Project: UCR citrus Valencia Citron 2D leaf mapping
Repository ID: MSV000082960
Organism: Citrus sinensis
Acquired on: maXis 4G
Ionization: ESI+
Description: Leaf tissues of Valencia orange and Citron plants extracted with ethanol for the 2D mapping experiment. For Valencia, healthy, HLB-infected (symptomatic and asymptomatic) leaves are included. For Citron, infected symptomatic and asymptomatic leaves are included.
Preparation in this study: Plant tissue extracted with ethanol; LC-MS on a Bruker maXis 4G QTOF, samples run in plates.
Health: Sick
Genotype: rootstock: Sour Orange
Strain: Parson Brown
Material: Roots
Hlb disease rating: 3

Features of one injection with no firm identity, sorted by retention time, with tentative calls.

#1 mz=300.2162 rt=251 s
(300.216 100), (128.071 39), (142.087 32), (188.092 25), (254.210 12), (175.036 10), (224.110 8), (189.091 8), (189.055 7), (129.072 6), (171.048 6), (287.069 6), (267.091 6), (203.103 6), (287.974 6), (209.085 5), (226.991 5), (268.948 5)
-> Ion C16H30NO4+, likely [M+H]+ of C16H29NO4; structure open.

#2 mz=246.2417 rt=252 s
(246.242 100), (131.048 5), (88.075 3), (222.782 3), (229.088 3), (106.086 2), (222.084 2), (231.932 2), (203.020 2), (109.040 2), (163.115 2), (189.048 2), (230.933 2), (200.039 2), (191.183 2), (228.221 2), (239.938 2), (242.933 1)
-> Ion formula probably C14H32NO2+. A better scan would help confirm this.

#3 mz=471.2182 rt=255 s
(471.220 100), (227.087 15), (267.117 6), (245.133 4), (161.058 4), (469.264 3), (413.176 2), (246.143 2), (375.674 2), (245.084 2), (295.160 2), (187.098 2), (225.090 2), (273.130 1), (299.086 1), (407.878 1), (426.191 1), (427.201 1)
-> Ion formula probably C21H36NaO10+. A better scan would help confirm this.
Peaks: 187.098: C9H15O4+ | 227.087: C9H16NaO5+ | 245.084: C7H17O9+ | 245.133: C19H17+ | 273.130: C11H22NaO6+ (C10H14O4 lost) | 413.176: C18H30NaO9+ (C3H6O lost) | 471.220: precursor

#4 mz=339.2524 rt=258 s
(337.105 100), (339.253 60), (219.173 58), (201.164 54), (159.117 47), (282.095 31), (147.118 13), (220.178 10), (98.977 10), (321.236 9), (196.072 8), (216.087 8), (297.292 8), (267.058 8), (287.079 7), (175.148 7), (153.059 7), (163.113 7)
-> Ion formula probably C20H35O4+.

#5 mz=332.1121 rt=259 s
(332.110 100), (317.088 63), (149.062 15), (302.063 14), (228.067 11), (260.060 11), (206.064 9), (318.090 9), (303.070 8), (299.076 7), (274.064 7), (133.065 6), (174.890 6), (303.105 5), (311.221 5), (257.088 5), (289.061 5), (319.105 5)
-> Ion C17H18NO6+, likely [M+H]+ of C17H17NO6; structure open. A better scan would help confirm this.
Peaks: 133.065: C9H9O+ (C8H9NO5 lost) | 228.067: C13H10NO3+ (C4H8O3 lost) | 302.063: C15H12NO6+ (C2H6 lost) | 332.110: precursor

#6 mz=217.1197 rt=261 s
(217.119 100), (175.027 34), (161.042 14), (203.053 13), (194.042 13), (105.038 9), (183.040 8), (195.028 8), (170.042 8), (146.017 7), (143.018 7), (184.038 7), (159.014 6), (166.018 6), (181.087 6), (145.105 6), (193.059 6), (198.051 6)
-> Ion formula C12H18NaO2+; adduct and structure open. Another ion of the same compound would help confirm this.

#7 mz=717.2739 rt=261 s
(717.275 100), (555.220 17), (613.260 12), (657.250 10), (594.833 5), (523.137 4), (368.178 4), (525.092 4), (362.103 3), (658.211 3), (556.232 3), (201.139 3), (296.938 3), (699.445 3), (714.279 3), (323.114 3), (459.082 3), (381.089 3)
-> Ion formula probably C34H46NaO15+.
Possible structures for C34H46O15 [M+Na]+ (probability): 18% Nomilin glucoside, CC(=O)OC1CC(=O)OC(C)(C)C2CC(=O)C3(C)C(CCC(C)(C(OC4OC(CO)C(O)C(O)C4O)c4ccoc4)C34OC4C(=O)O)C12C | 3% CC(=O)OC(CC(=O)O)C1(C)C(C(C)(C)OC2OC(CO)C(O)C(O)C2O)CC(=O)C2(C)C1CCC1(C)C(c3ccoc3)OC(=O)C3OC312 | 79% none of these
Peaks: 323.114: C16H19O7+ | 523.137: C22H28NaO13+ (C12H18O2 lost) | 525.092: C22H21O15+ (C12H25Na lost) | 555.220: C28H36NaO10+ (C6H10O5 lost) | 657.250: C32H42NaO13+ (C2H4O2 lost) | 717.275: precursor

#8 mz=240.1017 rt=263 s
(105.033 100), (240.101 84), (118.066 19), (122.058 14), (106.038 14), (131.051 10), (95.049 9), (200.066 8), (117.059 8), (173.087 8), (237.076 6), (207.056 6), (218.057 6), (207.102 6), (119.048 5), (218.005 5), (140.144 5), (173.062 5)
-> Ion C15H14NO2+, likely [M+H]+ of C15H13NO2; structure open. A better scan would help confirm this.
Possible structures for C15H13NO2 [M+H]+ (probability): 5% n-(2-oxo-2-phenylethyl)benzamide, O=C(CNC(=O)c1ccccc1)c1ccccc1 | 5% N-(2,6-dimethyl-4-oxocyclohexa-2,5-dien-1-ylidene)benzamide, CC1=CC(=O)C=C(C)C1=NC(=O)c1ccccc1 | 90% none of these
Peaks: 95.049: C6H7O+ (C9H7NO lost) | 105.033: C7H5O+ (C8H9NO lost) | 118.066: C8H8N+ (C7H6O2 lost) | 119.048: C8H7O+ (C7H7NO lost) | 240.101: precursor
